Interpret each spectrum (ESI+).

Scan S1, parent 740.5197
strong (>30%): 146.9843 [C4H4O4P+] 184.0721 [C5H15NO4P+]
medium (5-30%): 103.0793 164.0049 175.1528 185.0773 186.0732 223.0976 [C12H15O4+] 237.1065 557.4465 601.5218 [C39H69O4+] 602.5206 603.5324 [C39H71O4+] 740.5146 [C41H75NO8P+ (precursor)]
Interpretation: Tentative composition C41H75NO8P+. Retention 8.9 min.

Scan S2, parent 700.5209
strong (>30%): 184.0712 299.0602 311.2552 [C19H35O3+]
medium (5-30%): 117.0966 213.1065 219.2063 223.0585 226.9472 312.2642 337.2672 338.2733 359.0286 390.2760 [C20H41NO4P+] 559.4995
Interpretation: Tentative composition C39H75NO7P+. Confidence 0.56. Retention 9.9 min.

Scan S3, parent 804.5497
strong (>30%): 146.9828 184.0731 621.4838 622.4901 745.4776 [C41H71NaO8P+] 746.4832 804.5605
medium (5-30%): 86.0980 226.9527 395.1679 599.4996 600.5116 623.4844 747.4736
Interpretation: C44H80NNaO8P+; most likely C44H80NO8P as [M+Na]+. No structure assigned. Likely class: Glycerophospholipids. Confidence 0.79. Retention 10.5 min.

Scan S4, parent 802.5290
strong (>30%): 184.0728
medium (5-30%): 86.1014 146.9838 [C4H4O4P+] 169.0932 177.1156 191.1288 [C9H19O4+] 226.0704 262.1373 282.2336 283.9947 464.2960 510.0816 619.4712 743.4658 [C41H69NaO8P+]
Interpretation: Tentative composition C44H78NNaO8P+. Likely class: Glycerophospholipids. A better scan would help confirm this. Confidence 0.89. Retention 8.2 min.

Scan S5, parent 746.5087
strong (>30%): 164.0055 184.0729 603.5319 604.5349 703.4695 [C39H69NaO7P+]
medium (5-30%): 120.9648 177.1095 279.2734 361.2685 390.2662 463.2213 [C23H37NaO6P+] 704.4489 744.4877 746.5077 [C41H74NNaO7P+ (precursor)]
Interpretation: Ion formula C41H74NNaO7P+; adduct and structure open. Likely class: Glycerophospholipids. Another ion of the same compound would help confirm this. Confidence 0.92. Retention 9.9 min.

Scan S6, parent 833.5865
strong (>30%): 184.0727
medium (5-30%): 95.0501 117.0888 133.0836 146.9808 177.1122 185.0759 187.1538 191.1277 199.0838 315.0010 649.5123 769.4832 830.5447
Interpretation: Probably PC 40:7, C48H82NO8P, as [M+H]+. The selected precursor is its M+1 isotope peak. Confidence 0.71. Retention 8.9 min.

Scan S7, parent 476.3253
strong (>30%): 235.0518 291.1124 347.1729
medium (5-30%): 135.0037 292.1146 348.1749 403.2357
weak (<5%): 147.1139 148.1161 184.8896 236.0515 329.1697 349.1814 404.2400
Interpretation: Tentative composition C28H47NO3P+. Retention 9.7 min.

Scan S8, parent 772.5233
strong (>30%): 184.0717 [C5H15NO4P+]
medium (5-30%): 120.9678 [C2H2O4P+] 133.0839 147.0994 164.0088 177.1092 233.1741 [C12H25O4+] 305.2804 385.2601 627.5219 631.5079 [C43H67O3+] 632.5066 729.4738 772.5187
Interpretation: Tentative composition C45H75NO7P+. A better scan would help confirm this. Confidence 0.75. Retention 9.0 min.

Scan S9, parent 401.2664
strong (>30%): 151.0755 [C9H11O2+] 191.1062 [C12H15O2+]
medium (5-30%): 145.0970 163.1102 [C11H15O+] 176.0824 177.0881 192.1075 205.1214 [C13H17O2+]
weak (<5%): 123.0808 [C8H11O+] 135.1185 177.1286 [C12H17O+] 206.1259 217.1200 283.2542
Interpretation: [M+H]+ of C25H36O4; best candidate, uncertain: 11'-carboxy-gamma-tocotrienol, CC(=CCCC1(C)CCc2cc(O)c(C)c(C)c2O1)CCC=C(C)CCC(=O)O. Likely class: Prenol lipids. Confidence 0.54. Retention 7.4 min.
Ranked candidates for C25H36O4 [M+H]+: 54% 11'-carboxy-gamma-tocotrienol, CC(=CCCC1(C)CCc2cc(O)c(C)c(C)c2O1)CCC=C(C)CCC(=O)O; 46% other

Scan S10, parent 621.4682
strong (>30%): 337.2331 [C18H34NaO4+] 621.4719 [C35H66NaO7+ (precursor)]
medium (5-30%): 229.1614 307.2334 309.1336 338.2313 455.9815 477.9903 540.0116 619.4044
weak (<5%): 151.1210 221.1116 307.1377 457.9991
Interpretation: Tentative composition C35H66NaO7+. A better scan would help confirm this. Confidence 0.77. Retention 8.5 min.

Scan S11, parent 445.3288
strong (>30%): 151.0750 [C9H11O2+]
medium (5-30%): 121.1030 135.1129 145.0998 [C11H13+] 149.1001 149.1338 [C11H17+] 152.0822 165.0955 173.0959 [C12H13O+] 175.1097 176.0818 191.1084 203.1788 [C15H23+] 205.1226 [C13H17O2+]
Interpretation: Tentative composition C28H45O4+. Confidence 0.56. Retention 7.4 min.

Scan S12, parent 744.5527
strong (>30%): 184.0729 [C5H15NO4P+] 603.5327 [C39H71O4+]
medium (5-30%): 164.0087 604.5317 [C38H70NO4+] 605.4885 [C34H70O6P+] 703.4634
weak (<5%): 95.0878 121.1009 [C9H13+] 133.0863 185.0782 385.2712 463.2329 601.5134 704.4615
Interpretation: Tentative composition C41H79NO8P+. Likely class: Glycerophospholipids. A better scan would help confirm this. Confidence 0.85. Retention 9.4 min.

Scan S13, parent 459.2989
strong (>30%): 235.0503 [C12H12O3P+] 291.1123 [C16H20O3P+] 347.1735 [C20H28O3P+]
medium (5-30%): 91.0575 110.9586 115.0733 135.1211 147.1177 [C11H15+] 159.0235 236.0535 237.0598 292.1173 347.1268 348.1674
Interpretation: C28H44O3P+; most likely C28H43O3P as [M+H]+. No structure assigned. Likely class: Benzene and substituted derivatives. Confidence 0.88. Retention 9.7 min.
Ranked candidates for C28H43O3P [M+H]+: 49% bis(2,4-ditert-butylphenyl) hydrogen phosphite, CC(C)(C)c1ccc(OP(O)Oc2ccc(C(C)(C)C)cc2C(C)(C)C)c(C(C)(C)C)c1; 3% bis(3,5-ditert-butylphenyl) hydrogen phosphite, CC(C)(C)c1cc(OP(O)Oc2cc(C(C)(C)C)cc(C(C)(C)C)c2)cc(C(C)(C)C)c1; 3% bis(3,4-ditert-butylphenyl) hydrogen phosphite, CC(C)(C)c1ccc(OP(O)Oc2ccc(C(C)(C)C)c(C(C)(C)C)c2)cc1C(C)(C)C; 45% other

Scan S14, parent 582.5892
strong (>30%): 282.2791 [C18H36NO+]
medium (5-30%): 99.0390 135.0014 235.1312 237.1042 238.1077 244.9712 253.1387 281.2914 283.2840 299.3045 [C18H39N2O+] 300.3107 311.1029 430.9129
Interpretation: Tentative composition C36H76N3O2+. Confidence 0.51. Retention 10.2 min.
Ranked candidates for C36H72N2O2 [M+NH4]+: 43% N-[2-(hexadecanoylamino)ethyl]octadecanamide, CCCCCCCCCCCCCCCCCC(=O)NCCNC(=O)CCCCCCCCCCCCCCC; 57% other

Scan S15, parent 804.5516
strong (>30%): 146.9807 184.0735 [C5H15NO4P+]
medium (5-30%): 86.0972 [C5H12N+] 133.0818 147.1016 [C7H15O3+] 599.5048 [C39H67O4+] 621.4851 622.4811 623.5046 745.4762 [C43H70O8P+] 746.4929 747.4907 [C43H72O8P+] 804.5514 [C46H79NO8P+ (precursor)]
weak (<5%): 161.1146
Interpretation: Probably PC 38:7, C46H78NO8P, as [M+H]+. Confidence 0.89. Retention 8.8 min.

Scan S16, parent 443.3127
strong (>30%): 151.0741 [C9H11O2+]
medium (5-30%): 95.0857 [C7H11+] 107.0878 123.1188 149.0961 [C10H13O+] 152.0776 163.0718 165.0912 [C10H13O2+] 177.0896 [C11H13O2+] 179.1030 191.1067 [C12H15O2+] 192.1122 205.1209 [C13H17O2+] 206.1216
Interpretation: [M+H]+ of C28H42O4; a weak lead is CC(=CCCC1(C)CCc2c(C)c(O)cc(C)c2O1)CCC=C(C)CCCC(C)C(=O)O or something close to it. Likely class: Prenol lipids. Confidence 0.51. Retention 8.1 min.
Ranked candidates for C28H42O4 [M+H]+: 8% CC(=CCCC1(C)CCc2c(C)c(O)cc(C)c2O1)CCC=C(C)CCCC(C)C(=O)O; 8% COc1cc(C)c2c(c1)CCC(C)(CCC=C(C)CCC=C(C)CCCC(C)C(=O)O)O2; 7% CC(=CCCC1(C)CCc2cc(O)c(C)c(C)c2O1)CCC=C(C)CCCC(C)C(=O)O (in silico); 4% COC(=O)C(C)CCCC(C)=CCCC(C)=CCCC1(C)CCc2cc(O)cc(C)c2O1; 73% other

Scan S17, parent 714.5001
strong (>30%): 184.0729 [C5H15NO4P+] 575.4963
medium (5-30%): 103.0795 125.0607 [C7H9O2+] 133.0829 146.9806 159.1137 191.1019 237.1063 270.9797 306.2759 389.2187 653.4441 714.4998 [C39H73NO8P+ (precursor)]
Interpretation: Tentative composition C39H73NO8P+. Retention 8.6 min.

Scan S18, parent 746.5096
strong (>30%): 164.0075 [C2H8NNaO4P+] 184.0715 361.2683
medium (5-30%): 120.9679 [C2H2O4P+] 279.2682 [C19H35O+] 385.2675 387.2826 390.2692 463.2159 603.5280 604.5339 703.4662 [C39H69NaO7P+] 704.4669 746.5049 [C41H74NNaO7P+ (precursor)]
Interpretation: Tentative composition C41H74NNaO7P+. Confidence 0.59. Retention 9.1 min.

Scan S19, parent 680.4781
strong (>30%): 495.2634 [C30H40O4P+] 551.3259 [C34H48O4P+] 552.3309 607.3890 [C38H56O4P+] 663.4507 [C42H64O4P+]
medium (5-30%): 439.2062 [C26H32O4P+] 496.2663 553.3373 608.3909 609.3973 664.4518
weak (<5%): 270.9776 440.1931 497.2751
Interpretation: Tentative composition C42H67NO4P+. Likely class: Organic phosphoric acids and derivatives. Confidence 0.86. Retention 12.1 min.

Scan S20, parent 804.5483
strong (>30%): 146.9807 [C2H5NaO4P+] 184.0724 621.4830 622.4829 745.4766 [C41H71NaO8P+] 804.5472 [C44H80NNaO8P+ (precursor)]
medium (5-30%): 86.0965 [C5H12N+] 89.0602 313.2707 [C19H37O3+] 489.2340 [C25H39NaO6P+] 599.4973 623.4946 746.4706 [C40H70NNaO8P+] 747.4888 [C41H73NaO8P+]
Interpretation: C44H80NNaO8P+; most likely C44H80NO8P as [M+Na]+. No structure assigned. Likely class: Glycerophospholipids. Confidence 0.81. Retention 9.9 min.

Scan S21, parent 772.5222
strong (>30%): 184.0718 [C5H15NO4P+]
medium (5-30%): 120.9677 [C2H2O4P+] 133.0850 134.9990 146.0005 [C4H5NO3P+] 164.0047 185.0749 385.2658 390.2700 609.5231 [C41H69O3+] 631.5106 [C43H67O3+] 635.5421 [C43H71O3+] 729.4995 772.5244 [C45H75NO7P+ (precursor)]
Interpretation: Tentative composition C45H75NO7P+. A better scan would help confirm this. Confidence 0.72. Retention 8.9 min.

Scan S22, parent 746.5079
strong (>30%): 184.0739 361.2724 603.5336 604.5320
medium (5-30%): 164.0091 177.1098 191.1247 385.2695 390.2808 [C27H36NO+] 605.4835 703.4620 [C39H69NaO7P+] 704.4719 705.4926 746.5013 [C41H74NNaO7P+ (precursor)]
Interpretation: Ion formula C41H74NNaO7P+; adduct and structure open. Likely class: Glycerophospholipids. Another ion of the same compound would help confirm this. Confidence 0.95. Retention 9.7 min.

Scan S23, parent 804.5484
strong (>30%): 146.9818 184.0723 [C5H15NO4P+]
medium (5-30%): 86.0983 133.0859 147.1047 191.1275 [C9H19O4+] 205.1427 [C10H21O4+] 313.2669 621.4853 622.4753 623.4855 745.4905
weak (<5%): 89.0638 129.0924 [C7H13O2+]
Interpretation: Probably PC 38:7, C46H78NO8P, as [M+H]+. Confidence 0.82. Retention 9.8 min.

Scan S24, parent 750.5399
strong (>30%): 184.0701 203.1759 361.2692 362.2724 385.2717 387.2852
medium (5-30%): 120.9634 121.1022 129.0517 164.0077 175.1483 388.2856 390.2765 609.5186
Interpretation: Ion formula C43H77NO7P+; adduct and structure open. Retention 9.0 min.

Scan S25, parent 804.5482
strong (>30%): 184.0730 [C5H15NO4P+]
medium (5-30%): 133.0853 146.9815 147.1027 [C7H15O3+] 191.1303 205.1470 621.4925 [C41H65O4+] 622.4924 623.4949 745.4542 745.4953 746.4825
weak (<5%): 180.1073 238.1640 [C10H24NO5+]
Interpretation: Probably PC 38:7, C46H78NO8P, as [M+H]+. Confidence 0.83. Retention 9.8 min.

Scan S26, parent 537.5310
strong (>30%): 282.2785 [C18H36NO+]
medium (5-30%): 135.0037 281.2929 [C18H37N2+] 283.2820 284.2866 299.3051 [C18H39N2O+]
weak (<5%): 179.0647 209.0842 255.2445 267.1687 284.2556 309.8111 355.2090 408.7842
Interpretation: [M+H]+ of C34H68N2O2; a weak lead is N-[2-(hexadecanoylamino)ethyl]hexadecanamide, CCCCCCCCCCCCCCCC(=O)NCCNC(=O)CCCCCCCCCCCCCCC or something close to it. Likely class: Fatty Acyls. A better scan would help confirm this. Confidence 0.59. Retention 10.2 min.
Ranked candidates for C34H68N2O2 [M+H]+: 59% N-[2-(hexadecanoylamino)ethyl]hexadecanamide, CCCCCCCCCCCCCCCC(=O)NCCNC(=O)CCCCCCCCCCCCCCC; 41% other

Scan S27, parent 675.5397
strong (>30%): 261.2186 279.2307 [C18H31O2+] 297.2415 [C18H33O3+]
medium (5-30%): 109.1031 123.1177 [C9H15+] 147.1130 [C6H15N2O2+] 161.1306 183.1403 184.0747 243.2115 [C18H27+] 280.2346 293.2472 [C19H33O2+] 298.2393 [C17H32NO3+] 375.2469
Interpretation: Probably SM 32:1;O2, C37H75N2O6P, as [M+H]+. A better scan would help confirm this. Confidence 0.81. Retention 7.6 min.

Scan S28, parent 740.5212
strong (>30%): 146.9819 184.0724 [C5H15NO4P+]
medium (5-30%): 89.0605 123.0451 [C7H7O2+] 133.0863 147.1020 [C7H15O3+] 164.0097 [C4H7NO4P+] 205.1433 [C10H21O4+] 557.4523 575.4969 599.4985 603.5343 [C39H71O4+] 681.4601 740.5230 [C41H75NO8P+ (precursor)]
Interpretation: Tentative composition C41H75NO8P+. Likely class: Glycerophospholipids. Confidence 0.86. Retention 8.8 min.

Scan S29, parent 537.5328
strong (>30%): 282.2768 [C18H36NO+]
medium (5-30%): 281.2960 [C18H37N2+] 283.2791 299.3040 [C18H39N2O+]
weak (<5%): 123.0441 179.1059 219.0914 233.1166 256.2657 282.2314 300.3098 311.2936 359.1625 363.2090
Interpretation: [M+H]+ of C34H68N2O2; a weak lead is N-[2-(hexadecanoylamino)ethyl]hexadecanamide, CCCCCCCCCCCCCCCC(=O)NCCNC(=O)CCCCCCCCCCCCCCC or something close to it. Likely class: Fatty Acyls. Confidence 0.70. Retention 10.2 min.
Ranked candidates for C34H68N2O2 [M+H]+: 70% N-[2-(hexadecanoylamino)ethyl]hexadecanamide, CCCCCCCCCCCCCCCC(=O)NCCNC(=O)CCCCCCCCCCCCCCC; 30% other

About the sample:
Organism or sample type: Mus musculus
MS platform: maXis 4G
Preparation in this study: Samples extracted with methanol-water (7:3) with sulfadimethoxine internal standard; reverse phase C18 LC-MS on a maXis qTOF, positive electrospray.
This injection: extract: methanol-water (7:3); material: feces; treatment: glycocholic acid gavage
Study: Bile acids gavage experiment
Accession: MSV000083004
